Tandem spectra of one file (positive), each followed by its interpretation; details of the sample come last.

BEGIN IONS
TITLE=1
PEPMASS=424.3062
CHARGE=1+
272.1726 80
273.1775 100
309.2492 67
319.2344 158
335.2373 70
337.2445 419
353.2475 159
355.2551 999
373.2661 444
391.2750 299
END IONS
Ion formula probably C24H42NO5+. Some main peaks are unassigned, so the spectrum may be mixed. tR 4.0 min.

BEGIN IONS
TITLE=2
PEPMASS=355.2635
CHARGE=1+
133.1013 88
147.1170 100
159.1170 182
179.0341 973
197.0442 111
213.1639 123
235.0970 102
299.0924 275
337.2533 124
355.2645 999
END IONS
Composition C24H35O2+; not identified further. tR 4.1 min.

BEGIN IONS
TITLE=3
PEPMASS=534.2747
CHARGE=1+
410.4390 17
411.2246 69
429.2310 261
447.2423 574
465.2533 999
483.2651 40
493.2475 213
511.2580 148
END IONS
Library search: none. Candidate ion formulas, none certain: C25H46NO7P2+ 0.33. tR 4.1 min.

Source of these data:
Species: Mus musculus
Mass spectrometer: Q Exactive
Study design: Fecal metabolomics of mice lacking the bile acid regulators Fxr and Shp (double knockout) and wild type, of both sexes, to study sex differences in bile acid excretion and liver cancer risk. Two samples come from mice given a bile acid sequestrant (cholestyramine).
Sample metadata: extract: 50% methanol in water; material: feces; method: LC-MS/MS positive mode, Q Exactive, C18
Study: Sex differences in HCC mouse fecal
Tags: bile acids, cholestasis, sex differences, fecal
